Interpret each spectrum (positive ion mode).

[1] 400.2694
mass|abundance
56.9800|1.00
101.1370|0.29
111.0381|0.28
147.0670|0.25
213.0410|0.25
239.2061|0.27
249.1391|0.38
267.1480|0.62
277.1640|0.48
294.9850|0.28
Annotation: Ion formula probably C21H38NO6+. This scan alone may not settle the call. Some main peaks are unassigned, so the spectrum may be mixed. RT 51.4 min.

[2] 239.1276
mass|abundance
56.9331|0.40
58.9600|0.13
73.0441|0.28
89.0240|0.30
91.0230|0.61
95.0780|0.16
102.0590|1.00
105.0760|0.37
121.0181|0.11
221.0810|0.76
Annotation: Ion formula probably C13H19O4+. This scan alone may not settle the call. Some main peaks are unassigned, so the spectrum may be mixed. RT 51.4 min.

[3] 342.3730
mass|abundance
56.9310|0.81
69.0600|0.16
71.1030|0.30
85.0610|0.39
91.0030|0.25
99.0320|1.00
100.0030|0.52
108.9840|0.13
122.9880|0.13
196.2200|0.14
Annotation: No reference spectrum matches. Formula: undetermined. RT 51.4 min.

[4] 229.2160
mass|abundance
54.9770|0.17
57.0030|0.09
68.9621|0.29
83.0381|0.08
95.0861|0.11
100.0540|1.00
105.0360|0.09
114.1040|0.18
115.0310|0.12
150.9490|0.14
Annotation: Ion formula probably C14H29O2+. Some main peaks are unassigned, so the spectrum may be mixed. RT 51.4 min.

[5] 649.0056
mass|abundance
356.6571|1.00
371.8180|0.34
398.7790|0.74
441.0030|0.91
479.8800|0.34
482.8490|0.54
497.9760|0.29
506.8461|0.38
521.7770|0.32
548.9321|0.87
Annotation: Reads as inorganic or metal-containing ion. RT 51.4 min.

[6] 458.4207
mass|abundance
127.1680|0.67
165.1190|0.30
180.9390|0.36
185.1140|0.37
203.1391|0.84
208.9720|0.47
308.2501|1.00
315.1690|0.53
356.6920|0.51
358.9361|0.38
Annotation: Ion formula probably C27H56NO4+. This scan alone may not settle the call. Some main peaks are unassigned, so the spectrum may be mixed. RT 51.4 min.

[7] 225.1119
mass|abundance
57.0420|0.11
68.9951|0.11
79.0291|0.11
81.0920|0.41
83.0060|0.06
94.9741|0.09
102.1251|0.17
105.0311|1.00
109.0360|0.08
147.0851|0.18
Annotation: Composition C12H17O4+; not identified further. This scan alone may not settle the call. RT 51.4 min.

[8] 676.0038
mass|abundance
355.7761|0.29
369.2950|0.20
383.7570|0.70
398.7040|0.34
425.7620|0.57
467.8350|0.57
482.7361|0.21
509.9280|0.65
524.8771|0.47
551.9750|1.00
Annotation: Reads as inorganic or metal-containing ion. RT 51.4 min.

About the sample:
Sample origin: Homo sapiens
Acquired on: Orbitrap Eclipse
Study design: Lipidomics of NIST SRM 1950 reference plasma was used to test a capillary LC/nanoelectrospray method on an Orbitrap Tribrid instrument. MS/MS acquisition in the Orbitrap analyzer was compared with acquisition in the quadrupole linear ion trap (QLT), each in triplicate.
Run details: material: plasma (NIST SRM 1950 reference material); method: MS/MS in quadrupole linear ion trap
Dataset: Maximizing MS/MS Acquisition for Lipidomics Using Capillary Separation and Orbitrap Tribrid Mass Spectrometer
